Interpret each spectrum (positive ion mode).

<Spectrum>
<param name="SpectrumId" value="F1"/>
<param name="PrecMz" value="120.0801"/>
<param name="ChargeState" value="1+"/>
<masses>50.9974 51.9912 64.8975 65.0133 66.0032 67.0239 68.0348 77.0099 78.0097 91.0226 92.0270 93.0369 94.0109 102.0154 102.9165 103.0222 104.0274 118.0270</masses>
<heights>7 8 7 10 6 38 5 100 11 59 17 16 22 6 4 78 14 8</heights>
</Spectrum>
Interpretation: Ion formula probably C8H10N+. Some main peaks are unassigned, so the spectrum may be mixed. Retention time: 1.1 min.

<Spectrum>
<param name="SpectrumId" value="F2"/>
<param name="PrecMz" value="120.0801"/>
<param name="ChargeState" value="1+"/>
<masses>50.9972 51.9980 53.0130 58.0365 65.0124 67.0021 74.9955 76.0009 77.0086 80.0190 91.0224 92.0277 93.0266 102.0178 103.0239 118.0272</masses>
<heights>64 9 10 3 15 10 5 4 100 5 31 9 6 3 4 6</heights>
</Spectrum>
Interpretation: Ion formula probably C8H10N+. This scan alone may not settle the call. Some main peaks are unassigned, so the spectrum may be mixed. Retention time: 1.1 min.

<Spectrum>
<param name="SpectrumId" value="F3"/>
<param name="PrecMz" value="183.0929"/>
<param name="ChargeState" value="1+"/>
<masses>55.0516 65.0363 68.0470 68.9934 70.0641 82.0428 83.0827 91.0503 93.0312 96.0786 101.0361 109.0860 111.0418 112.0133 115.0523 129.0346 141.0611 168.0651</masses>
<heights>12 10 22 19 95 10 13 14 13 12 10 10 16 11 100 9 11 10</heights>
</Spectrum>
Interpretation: Ion formula C12H11N2+; adduct and structure open. This scan alone may not settle the call. Retention time: 1.2 min.

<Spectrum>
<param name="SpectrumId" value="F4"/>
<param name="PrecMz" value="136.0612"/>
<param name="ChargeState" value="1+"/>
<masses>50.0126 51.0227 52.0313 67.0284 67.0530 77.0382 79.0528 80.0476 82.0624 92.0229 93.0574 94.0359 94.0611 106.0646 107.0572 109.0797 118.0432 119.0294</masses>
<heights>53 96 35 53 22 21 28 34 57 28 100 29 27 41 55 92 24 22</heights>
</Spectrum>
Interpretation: Ion formula probably C5H6N5+. Some main peaks are unassigned, so the spectrum may be mixed. Retention time: 1.2 min.

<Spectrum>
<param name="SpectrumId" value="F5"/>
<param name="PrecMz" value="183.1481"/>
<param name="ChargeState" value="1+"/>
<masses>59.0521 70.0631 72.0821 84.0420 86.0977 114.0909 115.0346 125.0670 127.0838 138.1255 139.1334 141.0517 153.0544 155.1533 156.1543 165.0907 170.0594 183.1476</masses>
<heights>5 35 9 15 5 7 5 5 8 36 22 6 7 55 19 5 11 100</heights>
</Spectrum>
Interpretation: Ion formula probably C10H19N2O+. Retention time: 1.2 min.

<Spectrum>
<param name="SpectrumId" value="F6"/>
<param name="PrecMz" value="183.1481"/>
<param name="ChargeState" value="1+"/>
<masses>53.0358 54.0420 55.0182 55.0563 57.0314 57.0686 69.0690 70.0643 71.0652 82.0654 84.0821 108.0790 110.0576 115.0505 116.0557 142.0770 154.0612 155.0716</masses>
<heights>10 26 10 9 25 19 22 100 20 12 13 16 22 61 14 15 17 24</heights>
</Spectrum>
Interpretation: Ion formula probably C10H19N2O+. This scan alone may not settle the call. Some main peaks are unassigned, so the spectrum may be mixed. Retention time: 1.2 min.

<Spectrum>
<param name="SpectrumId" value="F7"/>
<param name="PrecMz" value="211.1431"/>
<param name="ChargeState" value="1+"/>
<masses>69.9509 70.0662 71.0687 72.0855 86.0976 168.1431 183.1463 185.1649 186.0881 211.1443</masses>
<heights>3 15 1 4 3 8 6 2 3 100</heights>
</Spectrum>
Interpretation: Tentatively Cyclo(proline-leucine), CC(C)CC1NC(=O)C2CCCN2C1=O or a related isomer (C11H18N2O2, [M+H]+). Retention time: 1.2 min.

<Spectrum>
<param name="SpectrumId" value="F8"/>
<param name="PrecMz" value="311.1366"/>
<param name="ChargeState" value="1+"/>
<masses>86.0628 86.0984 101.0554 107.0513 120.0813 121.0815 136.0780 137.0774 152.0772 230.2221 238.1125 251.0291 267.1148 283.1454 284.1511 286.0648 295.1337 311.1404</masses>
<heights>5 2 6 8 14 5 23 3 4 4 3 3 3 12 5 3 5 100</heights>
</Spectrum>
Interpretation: Ion formula probably C18H19N2O3+. Retention time: 1.2 min.

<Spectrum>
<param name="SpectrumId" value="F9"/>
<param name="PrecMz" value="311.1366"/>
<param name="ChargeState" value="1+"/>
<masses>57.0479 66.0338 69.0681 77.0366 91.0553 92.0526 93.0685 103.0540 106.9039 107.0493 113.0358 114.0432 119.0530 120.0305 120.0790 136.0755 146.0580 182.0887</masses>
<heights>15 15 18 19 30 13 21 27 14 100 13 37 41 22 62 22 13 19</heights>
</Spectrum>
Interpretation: C18H19N2O3+; most likely C18H18N2O3 as [M+H]+. No structure assigned. Retention time: 1.3 min.
Chance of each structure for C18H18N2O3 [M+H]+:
- cyclo(L-Tyr-Phe), O=C1NC(Cc2ccc(O)cc2)C(=O)NC1Cc1ccccc1 (0.32)
- 7-hydroxy-cis-L(-)-3,6-dibenzyl-2,5-dioxopiperazine, O=C1NC(C(O)c2ccccc2)C(=O)NC1Cc1ccccc1 (0.03)
- something else (0.65)
Annotated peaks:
- 146.0580 C9H8NO+
- 136.0755 C8H10NO+
- 120.0790 C8H10N+
- 113.0358 C4H5N2O2+
- 107.0493 C7H7O+
- 103.0540 C8H7+
- 93.0685 C7H9+
- 91.0553 C7H7+
- 69.0681 C5H9+
- 66.0338 C4H4N+

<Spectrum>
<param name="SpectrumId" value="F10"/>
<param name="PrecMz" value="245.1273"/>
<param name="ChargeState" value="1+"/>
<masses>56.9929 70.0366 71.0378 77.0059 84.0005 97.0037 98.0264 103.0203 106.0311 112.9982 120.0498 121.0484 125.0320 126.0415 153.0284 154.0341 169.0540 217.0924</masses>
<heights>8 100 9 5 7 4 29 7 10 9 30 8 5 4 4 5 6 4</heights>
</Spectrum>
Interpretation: Ion formula probably C14H17N2O2+. This scan alone may not settle the call. Some main peaks are unassigned, so the spectrum may be mixed. Retention time: 1.3 min.

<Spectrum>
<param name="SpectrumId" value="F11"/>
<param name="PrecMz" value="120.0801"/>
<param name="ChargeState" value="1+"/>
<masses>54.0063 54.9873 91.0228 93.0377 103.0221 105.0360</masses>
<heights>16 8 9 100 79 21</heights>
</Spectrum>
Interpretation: Ion formula probably C8H10N+. Retention time: 1.3 min.

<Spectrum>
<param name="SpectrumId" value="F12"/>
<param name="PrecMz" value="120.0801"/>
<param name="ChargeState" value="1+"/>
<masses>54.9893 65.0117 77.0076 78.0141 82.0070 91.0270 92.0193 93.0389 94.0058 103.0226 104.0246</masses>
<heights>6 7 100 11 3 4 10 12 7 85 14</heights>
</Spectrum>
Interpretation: Ion formula probably C8H10N+. This scan alone may not settle the call. Some main peaks are unassigned, so the spectrum may be mixed. Retention time: 1.3 min.

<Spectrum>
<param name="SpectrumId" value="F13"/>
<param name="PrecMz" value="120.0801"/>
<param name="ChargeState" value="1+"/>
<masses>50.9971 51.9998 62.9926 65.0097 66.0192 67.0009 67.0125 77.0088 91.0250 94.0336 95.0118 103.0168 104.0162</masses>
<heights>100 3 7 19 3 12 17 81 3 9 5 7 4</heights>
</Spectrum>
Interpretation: Ion formula probably C8H10N+. This scan alone may not settle the call. Some main peaks are unassigned, so the spectrum may be mixed. Retention time: 1.3 min.

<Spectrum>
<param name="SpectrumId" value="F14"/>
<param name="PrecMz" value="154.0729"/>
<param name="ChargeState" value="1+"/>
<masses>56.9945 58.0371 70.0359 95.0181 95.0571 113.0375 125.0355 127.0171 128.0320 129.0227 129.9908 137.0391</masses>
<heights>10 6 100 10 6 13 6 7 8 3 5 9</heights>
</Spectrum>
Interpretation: Ion formula probably C5H8N5O+. This scan alone may not settle the call. Some main peaks are unassigned, so the spectrum may be mixed. Retention time: 1.3 min.

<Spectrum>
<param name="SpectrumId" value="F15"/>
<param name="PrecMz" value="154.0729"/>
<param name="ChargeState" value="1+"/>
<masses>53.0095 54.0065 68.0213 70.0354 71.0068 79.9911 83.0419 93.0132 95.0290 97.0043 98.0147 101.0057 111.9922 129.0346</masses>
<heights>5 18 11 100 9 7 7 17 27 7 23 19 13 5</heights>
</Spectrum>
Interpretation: Ion formula probably C5H8N5O+. This scan alone may not settle the call. Some main peaks are unassigned, so the spectrum may be mixed. Retention time: 1.3 min.

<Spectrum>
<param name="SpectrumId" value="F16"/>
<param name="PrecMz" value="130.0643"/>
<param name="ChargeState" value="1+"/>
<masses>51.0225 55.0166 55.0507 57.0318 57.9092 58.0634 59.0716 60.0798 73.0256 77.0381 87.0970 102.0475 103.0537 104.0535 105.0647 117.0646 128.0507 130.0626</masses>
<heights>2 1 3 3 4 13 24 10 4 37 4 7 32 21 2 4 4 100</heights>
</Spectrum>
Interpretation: Neutral losses: HCN to 103.0537. Retention time: 1.3 min.

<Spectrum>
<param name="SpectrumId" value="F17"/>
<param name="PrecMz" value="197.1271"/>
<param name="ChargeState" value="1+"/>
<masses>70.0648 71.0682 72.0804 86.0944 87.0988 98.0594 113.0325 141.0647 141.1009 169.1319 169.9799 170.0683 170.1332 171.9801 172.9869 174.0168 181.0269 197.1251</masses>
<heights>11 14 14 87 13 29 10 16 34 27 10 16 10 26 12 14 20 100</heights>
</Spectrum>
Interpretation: Neutral losses: CO to 169.1319, C4H8 to 141.0647. Small ions: 113.0325 C4H5N2O2+, 72.0804 C4H10N+, 70.0648 C4H8N+. Retention time: 1.3 min.

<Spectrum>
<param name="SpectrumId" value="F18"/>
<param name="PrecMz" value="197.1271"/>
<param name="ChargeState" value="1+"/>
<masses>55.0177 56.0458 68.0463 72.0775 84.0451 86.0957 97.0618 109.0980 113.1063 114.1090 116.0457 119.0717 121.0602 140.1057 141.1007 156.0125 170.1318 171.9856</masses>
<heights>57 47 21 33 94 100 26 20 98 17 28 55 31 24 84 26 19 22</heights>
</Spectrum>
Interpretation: [M+H]+ of C10H16N2O2; best candidate, uncertain: Fasoracetam, O=C1CCC(C(=O)N2CCCCC2)N1. Retention time: 1.3 min.
Chance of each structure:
- Fasoracetam, O=C1CCC(C(=O)N2CCCCC2)N1 as [M+H]+ (0.58)
- CC(C)CC1NC(=O)C(C(C)O)NC1=O as [M+H-H2O]+ (0.05)
- CC(C)CC1C(=O)NC2CCC(=O)N21 as [M+H]+ (0.04)
- something else (0.33)
Annotated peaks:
- 141.1007 C7H13N2O+ (loss of C3H4O)
- 140.1057 C8H14NO+ (loss of C2H3NO)
- 113.1063 C6H13N2+ (loss of C4H4O2)
- 86.0957 C5H12N+
- 84.0451 C4H6NO+
- 55.0177 C3H3O+

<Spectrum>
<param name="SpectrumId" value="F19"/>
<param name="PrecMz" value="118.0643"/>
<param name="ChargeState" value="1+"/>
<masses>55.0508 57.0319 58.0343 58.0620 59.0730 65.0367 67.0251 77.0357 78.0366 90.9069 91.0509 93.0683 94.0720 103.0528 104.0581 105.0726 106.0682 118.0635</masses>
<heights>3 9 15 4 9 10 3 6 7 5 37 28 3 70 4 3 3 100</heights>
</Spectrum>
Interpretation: Ion formula C8H8N+; adduct and structure open. This scan alone may not settle the call. Retention time: 1.3 min.

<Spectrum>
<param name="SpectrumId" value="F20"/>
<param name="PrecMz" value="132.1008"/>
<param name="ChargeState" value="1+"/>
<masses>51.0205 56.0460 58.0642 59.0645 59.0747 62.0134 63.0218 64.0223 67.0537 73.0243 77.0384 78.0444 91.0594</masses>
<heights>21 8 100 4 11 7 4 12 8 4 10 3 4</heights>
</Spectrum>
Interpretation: Ion formula C6H14NO2+; adduct and structure open. This scan alone may not settle the call. Retention time: 1.4 min.
Annotated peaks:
- 67.0537 C5H7+ (loss of CH7NO2)
- 63.0218 C5H3+ (loss of CH11NO2)
- 58.0642 C3H8N+ (loss of C3H6O2)

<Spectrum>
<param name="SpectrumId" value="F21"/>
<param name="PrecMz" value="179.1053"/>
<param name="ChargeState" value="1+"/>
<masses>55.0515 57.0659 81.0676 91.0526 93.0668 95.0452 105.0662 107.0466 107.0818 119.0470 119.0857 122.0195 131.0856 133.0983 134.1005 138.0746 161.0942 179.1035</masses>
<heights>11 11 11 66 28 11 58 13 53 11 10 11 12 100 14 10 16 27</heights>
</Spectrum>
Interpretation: Ion formula C11H15O2+; adduct and structure open. This scan alone may not settle the call. Some main peaks are unassigned, so the spectrum may be mixed. Retention time: 1.4 min.

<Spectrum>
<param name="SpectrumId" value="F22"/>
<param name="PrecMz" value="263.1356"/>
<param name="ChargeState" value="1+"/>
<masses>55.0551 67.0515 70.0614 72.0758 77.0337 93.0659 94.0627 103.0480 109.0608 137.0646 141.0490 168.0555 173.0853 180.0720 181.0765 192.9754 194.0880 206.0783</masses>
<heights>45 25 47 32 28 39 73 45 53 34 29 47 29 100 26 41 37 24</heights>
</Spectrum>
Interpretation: Small ions: 55.0551 C4H7+. Retention time: 1.4 min.

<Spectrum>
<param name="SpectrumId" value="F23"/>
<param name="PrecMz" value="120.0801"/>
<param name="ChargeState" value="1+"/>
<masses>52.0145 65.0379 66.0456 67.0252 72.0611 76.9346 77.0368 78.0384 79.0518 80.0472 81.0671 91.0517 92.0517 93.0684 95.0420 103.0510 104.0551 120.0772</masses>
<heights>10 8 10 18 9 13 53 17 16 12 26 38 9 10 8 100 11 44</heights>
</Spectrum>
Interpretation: Ion formula C8H10N+; adduct and structure open. Retention time: 1.4 min.

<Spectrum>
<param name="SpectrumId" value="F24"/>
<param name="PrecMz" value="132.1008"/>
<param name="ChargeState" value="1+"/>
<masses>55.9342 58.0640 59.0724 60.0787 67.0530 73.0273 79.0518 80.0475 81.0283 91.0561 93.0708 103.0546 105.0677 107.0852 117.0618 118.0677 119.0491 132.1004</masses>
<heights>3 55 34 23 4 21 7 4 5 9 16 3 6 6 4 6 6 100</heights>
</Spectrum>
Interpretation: Ion formula C6H14NO2+; adduct and structure open. This scan alone may not settle the call. Retention time: 1.4 min.
Chance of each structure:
- (2-hydroxy-3-oxopropyl)-trimethylazanium, C[N+](C)(C)CC(O)C=O as [M]+ (0.17)
- Beta-alanine betaine, C[N+](C)(C)CCC(=O)[O-] as [M+H]+ (0.13)
- something else (0.70)
Annotated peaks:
- 132.1004 C6H14NO2+ precursor
- 73.0273 C3H5O2+ (loss of C3H9N)
- 67.0530 C5H7+ (loss of CH7NO2)
- 58.0640 C3H8N+ (loss of C3H6O2)

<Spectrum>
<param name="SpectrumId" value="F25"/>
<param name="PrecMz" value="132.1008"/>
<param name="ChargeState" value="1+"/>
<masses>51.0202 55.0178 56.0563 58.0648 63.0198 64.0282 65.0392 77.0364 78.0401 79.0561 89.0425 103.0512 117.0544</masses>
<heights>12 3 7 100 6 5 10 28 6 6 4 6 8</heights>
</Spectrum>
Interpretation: Ion formula C6H14NO2+; adduct and structure open. This scan alone may not settle the call. Retention time: 1.4 min.
Chance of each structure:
- (3-hydroxy-2-oxopropyl)-trimethylazanium, C[N+](C)(C)CC(=O)CO as [M]+ (0.04)
- Alanine betaine, CC(C(=O)[O-])[N+](C)(C)C as [M]+ (0.04)
- (2-methoxy-2-oxoethyl)-trimethylazanium, COC(=O)C[N+](C)(C)C as [M]+ (0.03)
- something else (0.89)
Annotated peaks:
- 65.0392 C5H5+ (loss of CH9NO2)
- 58.0648 C3H8N+ (loss of C3H6O2)

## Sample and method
Source: Antarctic bacteria
MS platform: Agilent QTOF
Sample metadata: treatment: untreated control; medium: CGA
Dataset: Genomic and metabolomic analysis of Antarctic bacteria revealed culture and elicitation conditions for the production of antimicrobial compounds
